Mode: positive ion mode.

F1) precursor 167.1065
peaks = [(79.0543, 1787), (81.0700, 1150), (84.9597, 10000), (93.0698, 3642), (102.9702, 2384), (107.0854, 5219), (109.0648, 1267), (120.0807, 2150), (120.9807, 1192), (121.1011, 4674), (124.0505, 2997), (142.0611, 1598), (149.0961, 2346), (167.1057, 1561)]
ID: Precursor loses H2O to 149.0961, CH2O2 to 121.1011, C2H4O2 to 107.0854. Small ions: 149.0961 C10H13O+, 124.0505 C5H6N3O+, 121.1011 C9H13+, 120.0807 C8H10N+, 109.0648 C7H9O+, 107.0854 C8H11+, 93.0698 C7H9+, 81.0700 C6H9+, 79.0543 C6H7+. Retention 168 s.

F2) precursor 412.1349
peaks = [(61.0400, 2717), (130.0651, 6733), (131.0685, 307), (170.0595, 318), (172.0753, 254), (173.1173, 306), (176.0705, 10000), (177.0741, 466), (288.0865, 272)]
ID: Tentative formulas, best first: C17H22N3O9+ 0.84. Top candidate: [M+H]+ of C17H21N3O9. If C17H22N3O9+: peaks explained: 176.0705 C10H10NO2+, 130.0651 C9H8N+. Retention 153 s.

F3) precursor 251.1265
peaks = [(55.0547, 2013, "C4H7+"), (72.0810, 1729), (81.0700, 1848, "C6H9+"), (95.0854, 1892, "C7H11+"), (97.1011, 2705, "C7H13+"), (125.0959, 1783, "C8H13O+"), (126.0219, 10000), (145.1010, 1633, "C11H13+"), (169.1008, 1760, "C13H13+ (loss of CH6O4)"), (186.0906, 1893), (187.1113, 3052, "C13H15O+ (loss of CH2O2 + H2O)"), (215.1068, 1998, "C14H15O2+ (loss of 2 H2O)"), (233.1168, 2350, "C14H17O3+ (loss of H2O)"), (251.1268, 3958, "C14H19O4+ precursor")]
ID: Composition C14H19O4+; not identified further. Retention 166 s.

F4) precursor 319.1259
peaks = [(60.0812, 498, "C3H10N+"), (69.0701, 408, "C5H9+"), (77.0057, 1672), (85.0285, 1903, "C4H5O2+"), (94.0321, 1498), (130.0649, 1329, "C9H8N+"), (144.0444, 1670, "C9H6NO+"), (157.0861, 667, "C8H13O3+"), (175.0964, 933, "C8H15O4+"), (231.1107, 1095, "C11H16N2NaO2+ (loss of C3H4O3)"), (232.0945, 851, "C11H15NNaO3+ (loss of C3H5NO2)"), (257.1258, 618, "C13H18N2NaO2+ (loss of CH2O3)"), (301.1150, 3540, "C14H18N2NaO4+ (loss of H2O)"), (319.1260, 10000, "C14H20N2NaO5+ precursor")]
ID: Ion C14H20N2NaO5+, likely [M+Na]+ of C14H20N2O5; structure open. Retention 146 s.
Chance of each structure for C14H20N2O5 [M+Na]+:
CC(=O)NC(CCCCn1c(C=O)ccc1CO)C(=O)O (in silico): 0.13
CC=CC1CC(C(=O)O)N2C(=O)CC(O)C(NC(C)=O)C12: 0.10
other: 0.77

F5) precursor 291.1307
peaks = [(81.0700, 1231, "C6H9+"), (85.0284, 2131, "C4H5O2+"), (102.0914, 1954, "C5H12NO+"), (123.1167, 1873, "C9H15+"), (145.0494, 792, "C6H9O4+"), (151.0482, 1036, "C5H8N2NaO2+"), (152.0318, 1121, "C5H7NNaO3+"), (160.0755, 747, "C10H10NO+"), (169.0586, 963, "C5H10N2NaO3+"), (193.1387, 822), (202.1070, 2051, "C9H16NO4+ (loss of C4H4NNa)"), (230.1751, 1008), (274.1051, 1855, "C13H17NNaO4+ (loss of NH3)"), (291.1309, 10000, "C13H20N2NaO4+ precursor")]
ID: Ion C13H20N2NaO4+, likely [M+Na]+ of C13H20N2O4; structure open. Class: Carboxylic acids and derivatives. Retention 163 s.

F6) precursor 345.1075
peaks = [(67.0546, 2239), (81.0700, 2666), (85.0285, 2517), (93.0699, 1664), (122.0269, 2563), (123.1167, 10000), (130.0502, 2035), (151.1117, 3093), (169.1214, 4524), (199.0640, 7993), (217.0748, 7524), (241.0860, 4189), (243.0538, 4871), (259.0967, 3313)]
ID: Small ions: 151.1117 C10H15O+, 130.0502 C5H8NO3+, 123.1167 C9H15+, 93.0699 C7H9+, 85.0285 C4H5O2+, 81.0700 C6H9+, 67.0546 C5H7+. Retention 167 s.

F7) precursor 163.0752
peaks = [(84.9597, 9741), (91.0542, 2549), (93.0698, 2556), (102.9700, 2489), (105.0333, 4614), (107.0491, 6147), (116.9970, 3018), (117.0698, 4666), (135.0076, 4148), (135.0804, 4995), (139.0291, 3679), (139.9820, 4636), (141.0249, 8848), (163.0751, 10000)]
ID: Composition C10H11O2+; not identified further. Retention 161 s.

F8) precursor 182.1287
peaks = [(91.0541, 418, "C7H7+ (loss of C2H9N3O)"), (93.0698, 481, "C7H9+ (loss of C2H7N3O)"), (95.0854, 328, "C7H11+ (loss of C2H5N3O)"), (106.0368, 495), (112.1120, 388, "C7H14N+ (loss of C2H2N2O)"), (113.9636, 872), (119.0854, 790), (121.1010, 511), (126.0660, 790, "C5H8N3O+ (loss of C4H8)"), (131.9741, 543), (135.0803, 328), (137.0961, 557), (153.0896, 2101, "C7H11N3O+•"), (182.1287, 10000, "C9H16N3O+ precursor")]
ID: Ion C9H16N3O+, likely [M+H]+ of C9H15N3O; structure open. Retention 147 s.

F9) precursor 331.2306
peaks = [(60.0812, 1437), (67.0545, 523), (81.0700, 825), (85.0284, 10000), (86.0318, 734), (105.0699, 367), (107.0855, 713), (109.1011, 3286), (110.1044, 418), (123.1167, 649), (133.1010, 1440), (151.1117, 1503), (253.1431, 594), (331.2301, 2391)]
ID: Tentatively the lipid CAR 10:1;O (C17H31NO5, [M+H]+). What was isolated is the M+1 isotope of that ion. Retention 169 s.

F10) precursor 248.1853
peaks = [(60.0448, 7812, "C2H6NO+"), (81.0700, 4570, "C6H9+"), (83.0856, 5249, "C6H11+"), (91.0542, 4507, "C7H7+"), (95.0855, 5649, "C7H11+"), (107.0856, 4905, "C8H11+"), (133.1009, 4404, "C10H13+"), (169.1221, 4658, "C10H17O2+ (loss of C2H9NO2)"), (190.0859, 3833), (194.1540, 4067, "C12H20NO+ (loss of 3 H2O)"), (212.1641, 4661, "C12H22NO2+ (loss of 2 H2O)"), (217.1212, 6470), (230.1746, 5352, "C12H24NO3+ (loss of H2O)"), (248.1855, 10000, "C12H26NO4+ precursor")]
ID: Tentative composition C12H26NO4+. Retention 156 s.

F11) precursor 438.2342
peaks = [(95.0603, 404, "C5H7N2+"), (98.0964, 2764, "C6H12N+"), (110.0712, 2686, "C5H8N3+"), (136.0868, 3381, "C7H10N3+"), (164.0818, 620, "C8H10N3O+"), (164.1183, 776, "C9H14N3+"), (176.1181, 775, "C10H14N3+"), (220.1080, 10000, "C11H14N3O2+"), (221.1115, 512), (235.1552, 6509, "C12H19N4O+"), (263.1497, 2328), (281.1601, 594, "C13H21N4O3+"), (295.1758, 1501, "C14H23N4O3+"), (394.2447, 1664, "C19H32N5O4+ (loss of CO2)")]
ID: Tentative composition C20H32N5O6+. This ion alone may not settle the call. Retention 158 s.

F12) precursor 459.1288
peaks = [(120.0656, 209), (182.0495, 6611, "C6H8N5S+"), (208.0288, 10000, "C7H6N5OS+"), (209.0314, 401), (327.0867, 5474, "C11H15N6O4S+ (*n1cnc2c(NC(=O)NC(C(=O)O)C(C)O)nc(SC)nc21)"), (328.0894, 373)]
ID: Likely CSc1nc(NC(=O)NC(C(=O)O)C(C)O)c2ncn(C3OC(CO)C(O)C3O)c2n1 (C16H22N6O8S, [M+H]+). Class: Purine nucleosides. Retention 151 s.
Chance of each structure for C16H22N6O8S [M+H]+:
CSc1nc(NC(=O)NC(C(=O)O)C(C)O)c2ncn(C3OC(CO)C(O)C3O)c2n1: 0.74
other: 0.26

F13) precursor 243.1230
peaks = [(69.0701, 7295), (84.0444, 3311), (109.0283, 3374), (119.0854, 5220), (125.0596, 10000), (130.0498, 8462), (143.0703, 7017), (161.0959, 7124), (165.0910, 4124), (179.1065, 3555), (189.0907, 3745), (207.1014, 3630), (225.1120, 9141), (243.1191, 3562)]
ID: Precursor loses H2O to 225.1120, 2 H2O to 207.1014, 3 H2O to 189.0907, CH2O2 + H2O to 179.1065. Small ions: 143.0703 C7H11O3+, 125.0596 C7H9O2+, 119.0854 C9H11+, 109.0283 C6H5O2+, 84.0444 C4H6NO+, 69.0701 C5H9+. Retention 148 s.

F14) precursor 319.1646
peaks = [(60.0812, 1549, "C3H10N+ protonated trimethylamine"), (85.0284, 10000, "C4H5O2+ acylcarnitine marker"), (86.0317, 246), (130.0650, 8574, "C9H8N+ indolylmethyl (quinolinium)"), (131.0685, 435), (144.1018, 630, "C7H14NO2+ (*C(CC(=O)[O-])C[N+](C)(C)C)"), (176.0705, 2888, "C10H10NO2+ (*OC(=O)Cc1c[nH]c2ccccc12)"), (260.0914, 1231, "C14H14NO4+ (loss of C3H9N)"), (319.1647, 6128, "C17H23N2O4+ precursor")]
ID: Likely C[N+](C)(C)CC(CC(=O)[O-])OC(=O)Cc1c[nH]c2ccccc12 (C17H22N2O4, [M+H]+). Retention 157 s.
Chance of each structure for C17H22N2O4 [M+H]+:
C[N+](C)(C)CC(CC(=O)[O-])OC(=O)Cc1c[nH]c2ccccc12: 0.72
other: 0.28

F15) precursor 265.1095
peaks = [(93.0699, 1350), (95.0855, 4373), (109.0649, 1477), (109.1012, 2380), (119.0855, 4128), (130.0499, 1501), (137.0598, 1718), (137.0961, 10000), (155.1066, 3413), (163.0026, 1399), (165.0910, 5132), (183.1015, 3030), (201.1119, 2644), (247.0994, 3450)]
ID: Precursor loses H2O to 247.0994. Small ions: 155.1066 C9H15O2+, 137.0961 C9H13O+, 119.0855 C9H11+, 109.1012 C8H13+, 109.0649 C7H9O+, 95.0855 C7H11+, 93.0699 C7H9+. Retention 155 s.

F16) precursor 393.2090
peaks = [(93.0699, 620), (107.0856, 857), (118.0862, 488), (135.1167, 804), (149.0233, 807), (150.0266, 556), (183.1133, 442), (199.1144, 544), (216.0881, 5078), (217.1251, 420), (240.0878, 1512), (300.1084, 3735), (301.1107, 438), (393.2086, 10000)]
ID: Tentative composition C16H34NaO9+. This ion alone may not settle the call. Retention 147 s.

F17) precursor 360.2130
peaks = [(86.0965, 8433, "C5H12N+"), (132.1018, 872, "C6H14NO2+"), (149.0961, 403, "C10H13O+"), (155.1178, 836, "C8H15N2O+"), (184.0965, 524, "C9H14NO3+"), (201.1233, 10000, "C9H17N2O3+"), (202.1266, 449), (229.1181, 1720, "C10H17N2O4+"), (255.1125, 793), (273.1228, 2084), (283.1071, 906), (301.1179, 1083), (333.1436, 452), (343.1284, 362)]
ID: [M+H]+ of C16H29N3O6; a weak lead is Asp-Ile-Ile, CCC(C)C(NC(=O)C(NC(=O)C(N)CC(=O)O)C(C)CC)C(=O)O or something close to it. Retention 172 s.

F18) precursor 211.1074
peaks = [(70.0654, 2817, "C4H8N+"), (86.0601, 1290, "C4H8NO+"), (86.0965, 191, "C5H12N+"), (98.0600, 557, "C5H8NO+"), (105.0697, 135, "C8H9+"), (109.0646, 166, "C7H9O+"), (114.0549, 668, "C5H8NO2+ (loss of C5H7NO)"), (133.1012, 206), (147.0801, 158), (147.1169, 225), (164.0817, 171), (168.9461, 217), (193.1219, 157), (211.1077, 10000, "C10H15N2O3+ precursor")]
ID: [M+H]+ of C10H14N2O3; a weak lead is Cyclic-Pro-hyp, O=C1C2CC(O)CN2C(=O)C2CCCN12 or something close to it. Class: Carboxylic acids and derivatives. Retention 153 s.
Chance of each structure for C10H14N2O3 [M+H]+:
Cyclic-Pro-hyp, O=C1C2CC(O)CN2C(=O)C2CCCN12: 0.58
other: 0.42

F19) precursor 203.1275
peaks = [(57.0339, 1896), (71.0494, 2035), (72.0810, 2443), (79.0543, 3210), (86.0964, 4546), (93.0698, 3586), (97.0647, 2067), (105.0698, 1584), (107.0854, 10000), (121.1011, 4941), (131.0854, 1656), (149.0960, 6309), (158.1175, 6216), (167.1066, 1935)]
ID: Precursor loses 2 H2O to 167.1066, 3 H2O to 149.0960. Small ions: 158.1175 C8H16NO2+, 97.0647 C6H9O+, 86.0964 C5H12N+, 72.0810 C4H10N+, 71.0494 C4H7O+, 57.0339 C3H5O+. Retention 149 s.

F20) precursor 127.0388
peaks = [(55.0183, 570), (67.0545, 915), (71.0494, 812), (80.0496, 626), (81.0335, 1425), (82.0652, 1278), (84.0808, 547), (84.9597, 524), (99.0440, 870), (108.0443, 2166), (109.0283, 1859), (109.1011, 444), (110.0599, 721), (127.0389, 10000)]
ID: Precursor loses H2O to 109.0283, CO to 99.0440, CH2O2 to 81.0335. Small ions: 109.0283 C6H5O2+, 99.0440 C5H7O2+, 81.0335 C5H5O+, 71.0494 C4H7O+, 67.0545 C5H7+, 55.0183 C3H3O+. Retention 160 s.

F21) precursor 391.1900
peaks = [(57.0703, 876, "C4H9+"), (60.0812, 269), (71.0858, 1250, "C5H11+"), (85.0284, 1180, "C4H5O2+"), (93.0698, 290), (114.0662, 325), (135.0804, 811, "C9H11O+"), (149.0233, 10000, "C8H5O3+"), (163.0751, 908, "C10H11O2+"), (167.0341, 912, "C8H7O4+"), (181.0857, 1736, "C10H13O3+"), (197.1168, 535, "C11H17O3+"), (199.0963, 829, "C10H15O4+"), (391.1935, 2340, "C25H27O4+ precursor")]
ID: Tentative composition C25H27O4+. Retention 162 s.

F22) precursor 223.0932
peaks = [(55.0547, 599, "C4H7+"), (61.0400, 1714), (103.0541, 1472, "C8H7+"), (114.0371, 10000, "C5H8NS+"), (119.0526, 959, "C5H11OS+"), (147.0439, 3796), (148.0474, 844), (163.0026, 743), (177.1391, 595), (178.0355, 3066, "C6H12NOS2+ (loss of C2H7N)"), (178.0983, 424), (182.1315, 414), (194.0923, 683), (223.0942, 2391, "C8H19N2OS2+ precursor")]
ID: Tentative composition C8H19N2OS2+. Retention 150 s.

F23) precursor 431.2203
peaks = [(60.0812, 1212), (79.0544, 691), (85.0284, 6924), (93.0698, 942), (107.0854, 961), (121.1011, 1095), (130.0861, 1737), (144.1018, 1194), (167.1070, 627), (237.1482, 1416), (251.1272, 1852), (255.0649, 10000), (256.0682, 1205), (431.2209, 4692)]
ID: Tentative formulas, best first: C20H35N2O6S+ 0.56. Top candidate: [M+H]+ of C20H34N2O6S. If C20H35N2O6S+: assigned ions: 255.0649 C7H15N2O6S+, 251.1272 C14H19O4+, 237.1482 C14H21O3+, 167.1070 C10H15O2+, 144.1018 C7H14NO2+, 130.0861 C6H12NO2+, 121.1011 C9H13+, 107.0854 C8H11+, 93.0698 C7H9+, 85.0284 C4H5O2+, 79.0544 C6H7+, 60.0812 C3H10N+. Retention 163 s.

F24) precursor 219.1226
peaks = [(91.0541, 1588, "C7H7+"), (93.0698, 1074, "C7H9+"), (95.0854, 2035, "C7H11+"), (101.0232, 1421, "C4H5O3+"), (109.1011, 1570, "C8H13+"), (119.0854, 8730, "C9H11+"), (137.0960, 10000, "C9H13O+ (loss of CH6O4)"), (138.0993, 645), (147.0803, 1104, "C10H11O+ (loss of H8O4)"), (155.1065, 820, "C9H15O2+ (loss of CH2O2 + H2O)"), (165.0909, 1716, "C10H13O2+ (loss of 3 H2O)"), (183.1016, 721, "C10H15O3+ (loss of 2 H2O)"), (192.0653, 1072), (201.1119, 7241, "C10H17O4+ (loss of H2O)")]
ID: [M+H]+ of C10H18O5; a weak lead is 4-hydroxydecanedioic acid, O=C(O)CCCCCC(O)CCC(=O)O or something close to it. Retention 145 s.
Chance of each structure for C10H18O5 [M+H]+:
Hydroxysebacic acid, O=C(O)CCCCCCC(O)CC(=O)O: 0.30
4-hydroxydecanedioic acid, O=C(O)CCCCCC(O)CCC(=O)O: 0.05
5-Hydroxysebacate, O=C(O)CCCCC(O)CCCC(=O)O: 0.05
2-Hydroxydecanedioic acid, O=C(O)CCCCCCCC(O)C(=O)O: 0.03
other: 0.57

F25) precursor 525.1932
peaks = [(70.0652, 1189, "C4H8N+"), (85.0284, 307), (116.0707, 707, "C5H10NO2+"), (204.0877, 798, "C9H10N5O+"), (216.0880, 10000, "C10H10N5O+"), (230.1036, 610, "C11H12N5O+"), (240.0881, 2043, "C12H10N5O+"), (268.0826, 699), (300.1084, 7681), (300.1422, 334), (301.1112, 323), (361.1248, 1818), (375.1420, 983), (393.1516, 6479, "C16H21N6O6+")]
ID: Tentatively COC(=O)NC(C(=O)OC)C(O)Cc1c(C)nc2n(C)c3c(ncn3C3OC(CO)C(O)C3O)c(=O)n12 (C21H28N6O10, [M+H]+). Class: Purine nucleosides. Retention 148 s.
Chance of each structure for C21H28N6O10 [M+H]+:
COC(=O)NC(C(=O)OC)C(O)Cc1c(C)nc2n(C)c3c(ncn3C3OC(CO)C(O)C3O)c(=O)n12: 0.58
other: 0.42

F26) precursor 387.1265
peaks = [(85.0284, 958, "C4H5O2+"), (99.0803, 2861, "C6H11O+"), (114.0661, 819), (119.0855, 549, "C9H11+"), (133.1012, 627, "C10H13+"), (135.1167, 613, "C10H15+"), (147.1166, 590, "C11H15+"), (193.1221, 553, "C12H17O2+"), (193.1587, 516), (211.0940, 10000, "C9H16NaO4+"), (211.1302, 451, "C10H20NaO3+"), (212.0976, 456), (259.1301, 1316), (323.1286, 1312)]
ID: Ion C15H24NaO10+, likely [M+Na]+ of C15H24O10; structure open. This ion alone may not settle the call. Retention 167 s.

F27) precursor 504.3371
peaks = [(87.0441, 1490, "C4H7O2+"), (89.0597, 8564, "C4H9O2+"), (102.0913, 3599), (103.0389, 10000, "C4H7O3+"), (103.0753, 632, "C5H11O2+"), (114.0661, 457), (131.0696, 638, "C6H11O3+"), (133.0860, 6304, "C6H13O3+"), (136.0609, 490), (147.0652, 1294, "C6H11O4+"), (175.0758, 446, "C11H11O2+"), (175.1115, 473, "C12H15O+"), (177.1120, 1512, "C8H17O4+"), (459.2785, 841, "C20H43O11+ (loss of C2H7N)")]
ID: Tentative composition C22H50NO11+. Class: Organooxygen compounds. Retention 166 s.

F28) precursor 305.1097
peaks = [(60.0811, 232, "C3H10N+"), (61.0400, 237), (85.0285, 1648, "C4H5O2+"), (123.0528, 2094, "C4H8N2NaO+"), (125.0959, 251, "C8H13O+"), (151.0478, 452, "C5H8N2NaO2+"), (152.0317, 605, "C5H7NNaO3+"), (169.0581, 239, "C5H10N2NaO3+"), (177.0518, 414, "C8H10NaO3+"), (233.1168, 227), (245.0957, 220), (260.0891, 457, "C12H15NNaO4+ (loss of CH3NO)"), (288.0835, 2006, "C13H15NNaO5+ (loss of NH3)"), (305.1099, 10000, "C13H18N2NaO5+ precursor")]
ID: Ion C13H18N2NaO5+, likely [M+Na]+ of C13H18N2O5; structure open. Class: Carboxylic acids and derivatives. Retention 155 s.

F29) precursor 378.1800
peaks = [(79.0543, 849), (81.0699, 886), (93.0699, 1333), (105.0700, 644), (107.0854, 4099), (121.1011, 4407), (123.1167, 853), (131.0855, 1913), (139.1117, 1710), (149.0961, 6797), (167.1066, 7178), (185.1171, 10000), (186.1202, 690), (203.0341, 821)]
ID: Tentative formulas, best first: C22H24N3O3+ 0.18. Small ions: 149.0961 C10H13O+, 139.1117 C9H15O+, 131.0855 C10H11+, 123.1167 C9H15+, 121.1011 C9H13+, 107.0854 C8H11+, 105.0700 C8H9+, 93.0699 C7H9+, 81.0699 C6H9+, 79.0543 C6H7+. Retention 172 s.

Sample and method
Species: Homo sapiens
Acquired on: Q Exactive
Preparation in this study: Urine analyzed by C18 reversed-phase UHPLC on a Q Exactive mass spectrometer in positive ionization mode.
Material: urine
Clinical group: type 1 diabetes
Method: C18 RP-UHPLC positive mode, Q Exactive
Title: SEED Grants - - Urine
